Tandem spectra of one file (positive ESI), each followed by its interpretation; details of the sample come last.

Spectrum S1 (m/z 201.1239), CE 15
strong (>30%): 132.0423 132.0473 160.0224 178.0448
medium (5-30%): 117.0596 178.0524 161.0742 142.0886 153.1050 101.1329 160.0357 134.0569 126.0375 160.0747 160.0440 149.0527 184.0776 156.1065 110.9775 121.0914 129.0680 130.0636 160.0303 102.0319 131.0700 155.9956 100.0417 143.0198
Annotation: By mass alone: 101.1329 C7H17+. RT 2.0 min.

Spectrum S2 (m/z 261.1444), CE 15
strong (>30%): 130.0506 [C5H8NO3+] 198.1125 [C10H16NO3+ (loss of CH5NO2)] 152.1070 [C9H14NO+] 170.1188 [C9H16NO2+ (loss of C2H5NO3)] 244.1176 [C11H18NO5+ (loss of NH3)] 114.0546 [C5H8NO2+] 142.0515 169.0858 [C9H13O3+ (loss of C2H8N2O2)] 132.1027 [C6H14NO2+]
medium (5-30%): 199.1156 144.0786 145.0287 197.1293 [C10H17N2O2+ (loss of CH2O2 + H2O)] 159.0917 [C10H11N2+] 230.0805 116.0488 [C8H6N+] 156.0657 [C7H10NO3+] 121.0301 100.0767 [C5H10NO+] 220.1308 124.1122 [C8H14N+] 211.1231 128.0627 175.0880 [C10H11N2O+ (loss of CH10O4)] 245.1230 102.0501 158.0864 132.1194
Annotation: [M+H]+ of C11H20N2O5; probably CC(C)CC(NC(CCC(N)=O)C(=O)O)C(=O)O or a near isomer. Confidence 0.73. RT 2.0 min.
Chance of each structure for C11H20N2O5 [M+H]+: CC(C)CC(NC(CCC(N)=O)C(=O)O)C(=O)O 0.32 | other 0.68

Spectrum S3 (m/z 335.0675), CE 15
strong (>30%): 162.0553 [C9H8NO2+] 335.0667 [C13H16N2NaO5S+ (precursor)]
medium (5-30%): 248.0354 [C10H11NNaO3S+ (loss of C3H5NO2)] 144.0451 120.0815 [C8H10N+] 116.0494 [C8H6N+] 204.0088 [C8H7NNaO2S+] 247.0508 [C10H12N2NaO2S+ (loss of C3H4O3)] 293.0568 [C11H14N2NaO4S+ (loss of C2H2O)] 163.0590
weak (<5%): 100.0762 [C5H10NO+] 206.0245 163.0397 152.0307 113.0244
Annotation: [M+Na]+ of C13H16N2O5S; a weak lead is Acetaminophen mercapturate, CC(=O)Nc1ccc(O)c(SCC(NC(C)=O)C(=O)O)c1 or something close to it. This scan alone may not settle the call. Confidence 0.50. RT 2.1 min.
Chance of each structure for C13H16N2O5S [M+Na]+: Acetaminophen mercapturate, CC(=O)Nc1ccc(O)c(SCC(NC(C)=O)C(=O)O)c1 0.32 | other 0.68

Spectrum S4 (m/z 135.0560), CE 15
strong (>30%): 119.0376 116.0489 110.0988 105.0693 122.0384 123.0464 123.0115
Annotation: Ion formula probably C7H7N2O+. This scan alone may not settle the call. Some main peaks are unassigned, so the spectrum may be mixed. RT 2.2 min.

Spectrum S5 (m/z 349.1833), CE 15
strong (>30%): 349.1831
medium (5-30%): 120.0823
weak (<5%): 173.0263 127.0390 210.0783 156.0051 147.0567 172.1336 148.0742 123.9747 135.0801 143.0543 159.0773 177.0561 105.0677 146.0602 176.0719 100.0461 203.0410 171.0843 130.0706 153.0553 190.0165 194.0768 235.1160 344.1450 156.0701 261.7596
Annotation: Unassigned. RT 2.2 min.

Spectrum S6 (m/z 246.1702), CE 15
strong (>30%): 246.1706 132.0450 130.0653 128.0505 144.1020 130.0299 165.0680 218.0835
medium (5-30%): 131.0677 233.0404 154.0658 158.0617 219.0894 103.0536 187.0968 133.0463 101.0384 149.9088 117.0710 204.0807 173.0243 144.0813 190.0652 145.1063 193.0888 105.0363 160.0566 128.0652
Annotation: Ion formula probably C12H24NO4+. This scan alone may not settle the call. RT 2.3 min.

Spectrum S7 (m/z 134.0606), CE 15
strong (>30%): 134.0605 [C8H8NO+ (precursor)] 106.0664 [C7H8N+ (loss of CO)] 105.0333 [C7H5O+ (loss of CH3N)]
medium (5-30%): 132.0604 119.1134 105.0408 116.0509 [C8H6N+ (loss of H2O)] 115.0560 104.0486 [C7H6N+ (loss of CH2O)] 106.1169 118.0655 118.0430 105.0576
Annotation: Likely formula C8H7NO ([M+H]+, ion C8H8NO+). Confidence 0.87. RT 2.3 min.
Chance of each structure for C8H7NO [M+H]+: 2-Oxindole, O=C1Cc2ccccc2N1 0.24 | Isoindolin-1-one, OC1=NCc2ccccc21 0.04 | 3-hydroxyindole, Oc1c[nH]c2ccccc12 0.03 | other 0.69

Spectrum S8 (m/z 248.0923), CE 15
strong (>30%): 117.0340 [C8H5O+] 145.0294 [C9H5O2+] 177.0539 [C10H9O3+ (loss of C3H5NO)] 130.0500 [C5H8NO3+]
medium (5-30%): 149.0603 [C9H9O2+ (loss of C4H5NO2)] 120.0826 134.0398 145.0251 211.1807 194.1528 105.0701 [C8H9+] 162.0332 115.0568 129.0707 [C10H9+] 117.0671 146.0925 187.9799 141.0673 164.9823 196.1029 159.1194 133.0895 119.0740 130.0684 164.9628 124.0786
weak (<5%): 216.0969 148.1177
Annotation: Ion formula probably C13H14NO4+. Confidence 0.60. RT 2.4 min.

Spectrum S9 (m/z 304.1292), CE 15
strong (>30%): 130.0658 [C9H8N+]
medium (5-30%): 131.0698 103.0572 153.0685 131.0847 [C10H11+]
weak (<5%): 155.0875 141.0700 [C11H9+] 117.0710 203.0723 236.0285 187.0355 159.0806 183.0598 213.1069 185.0263 176.0438 259.1111 173.0614 171.0117 131.0651 155.0816 147.0763 243.0975 129.0646
Annotation: Likely formula C15H17N3O4 ([M+H]+, ion C15H18N3O4+). This scan alone may not settle the call. Confidence 0.76. RT 2.5 min.

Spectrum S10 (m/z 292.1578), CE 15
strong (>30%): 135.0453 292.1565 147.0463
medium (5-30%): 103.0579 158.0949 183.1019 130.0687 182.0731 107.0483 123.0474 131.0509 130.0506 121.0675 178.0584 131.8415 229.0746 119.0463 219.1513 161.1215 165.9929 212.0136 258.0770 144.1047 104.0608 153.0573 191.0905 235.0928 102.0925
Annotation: By mass alone: 102.0925 C5H12NO+. Tentative formulas, best first: C13H26NO4S+, score 0.44. RT 2.5 min.

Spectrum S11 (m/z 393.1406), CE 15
strong (>30%): 219.0646 [C12H11O4+] 259.0817 147.0927 [C9H11N2+] 119.0860 [C9H11+] 203.1171 [C12H15N2O+] 221.0773 [C7H13N2O6+] 214.0104 [C6H4N3O6+] 278.1020 [C14H16NO5+] 291.1374 242.0653 [C10H12NO6+] 185.1097 230.0128 145.0784 189.0897 190.0635 183.1056 200.0040 144.0897 201.1650 [C15H21+] 173.1137 184.1000 251.0231 171.0860 175.0717 [C6H11N2O4+] 143.0873 219.0601 [C7H11N2O6+] 156.0226 175.0862 [C10H11N2O+]
Annotation: Likely formula C17H20N4O7 ([M+H]+, ion C17H21N4O7+). This scan alone may not settle the call. Confidence 0.90. RT 2.6 min.
Chance of each structure for C17H20N4O7 [M+H]+: Cc1cc2nc3c(=O)[nH]c(=O)nc-3n(CC(O)C(O)C(O)CO)c2cc1CO 0.15 | Riboflavol, Cc1cc2nc3c(=O)n(O)c(=O)nc-3n(CC(O)C(O)C(O)CO)c2cc1C 0.09 | Cc1cc2c(nc3c(=O)[nH]c(=O)nc-3n2CC(O)C(O)C(O)CO)c(O)c1C (in silico) 0.05 | Cc1cc2nc3c(=O)[nH]c(=O)nc-3n(CC(O)C(O)C(O)CO)c2c(O)c1C (in silico) 0.04 | other 0.67

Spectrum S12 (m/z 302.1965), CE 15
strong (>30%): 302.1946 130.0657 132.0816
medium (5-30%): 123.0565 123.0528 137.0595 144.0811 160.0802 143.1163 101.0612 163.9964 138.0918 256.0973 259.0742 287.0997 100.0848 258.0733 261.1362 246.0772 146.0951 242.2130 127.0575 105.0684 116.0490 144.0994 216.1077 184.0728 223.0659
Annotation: By mass alone: 144.0811 C10H10N+, 132.0816 C9H10N+, 130.0657 C9H8N+, 101.0612 C5H9O2+. Possible markers: 130.0657 (indole methylene). RT 2.7 min.

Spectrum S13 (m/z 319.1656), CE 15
strong (>30%): 130.0658 [C9H8N+]
medium (5-30%): 319.1650 [C17H23N2O4+ (precursor)] 131.0689 176.0709 [C10H10NO2+]
weak (<5%): 103.0545 144.1029
Annotation: [M+H]+ of C17H22N2O4; best candidate, uncertain: C[N+](C)(C)CC(CC(=O)[O-])OC(=O)Cc1c[nH]c2ccccc12. Confidence 0.62. RT 2.7 min.
Chance of each structure for C17H22N2O4 [M+H]+: C[N+](C)(C)CC(CC(=O)[O-])OC(=O)Cc1c[nH]c2ccccc12 0.62 | other 0.38

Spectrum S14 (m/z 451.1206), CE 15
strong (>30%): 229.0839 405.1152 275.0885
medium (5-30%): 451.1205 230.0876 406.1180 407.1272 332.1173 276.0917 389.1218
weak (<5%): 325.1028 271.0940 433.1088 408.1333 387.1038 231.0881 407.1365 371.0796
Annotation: Mass differences fit CH2O2 to 405.1152, C6H8O6 to 275.0885. Tentative formulas, best first: C16H23N2O13+, score 0.60; C20H23N2O8S+, score 0.09. Top candidate: [M+H]+ of C16H22N2O13. Assuming C16H23N2O13+: main product ions: 407.1272 C15H23N2O11+, 405.1152 C15H21N2O11+, 389.1218 C15H21N2O10+, 275.0885 C10H15N2O7+, 229.0839 C9H13N2O5+. RT 2.7 min.

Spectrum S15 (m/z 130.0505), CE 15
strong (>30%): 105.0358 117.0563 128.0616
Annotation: Ion formula probably C5H8NO3+. Some main peaks are unassigned, so the spectrum may be mixed. RT 2.7 min.

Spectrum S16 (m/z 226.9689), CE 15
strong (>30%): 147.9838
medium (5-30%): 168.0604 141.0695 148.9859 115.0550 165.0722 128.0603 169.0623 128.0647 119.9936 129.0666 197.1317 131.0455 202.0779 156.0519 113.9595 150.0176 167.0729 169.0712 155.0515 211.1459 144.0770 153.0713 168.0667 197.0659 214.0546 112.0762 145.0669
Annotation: Unassigned. RT 2.8 min.

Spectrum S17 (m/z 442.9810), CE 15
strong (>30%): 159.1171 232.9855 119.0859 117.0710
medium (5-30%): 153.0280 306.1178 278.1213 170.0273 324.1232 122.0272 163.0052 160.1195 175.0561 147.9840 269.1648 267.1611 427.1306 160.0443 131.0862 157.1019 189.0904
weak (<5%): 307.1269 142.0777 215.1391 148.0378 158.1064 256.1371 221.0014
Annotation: Reads as inorganic or metal-containing ion. This scan alone may not settle the call. Confidence 0.78. RT 2.8 min.

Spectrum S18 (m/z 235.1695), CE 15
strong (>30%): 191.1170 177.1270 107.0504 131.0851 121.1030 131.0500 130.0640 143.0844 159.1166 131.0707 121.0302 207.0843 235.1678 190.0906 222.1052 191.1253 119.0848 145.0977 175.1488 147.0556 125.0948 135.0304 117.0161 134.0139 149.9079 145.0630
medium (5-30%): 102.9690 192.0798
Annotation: Ion formula probably C15H23O2+. Some main peaks are unassigned, so the spectrum may be mixed. RT 2.9 min.

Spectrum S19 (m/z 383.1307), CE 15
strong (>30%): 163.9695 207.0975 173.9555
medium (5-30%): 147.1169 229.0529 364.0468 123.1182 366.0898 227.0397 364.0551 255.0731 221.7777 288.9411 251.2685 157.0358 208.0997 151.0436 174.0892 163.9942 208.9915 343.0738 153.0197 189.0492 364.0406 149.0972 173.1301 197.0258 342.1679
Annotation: Mass differences fit C6H8O6 to 207.0975. By mass alone: 149.0972 C10H13O+, 147.1169 C11H15+, 123.1182 C9H15+. RT 3.0 min.

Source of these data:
Instrument: Waters SYNAPT G2-S
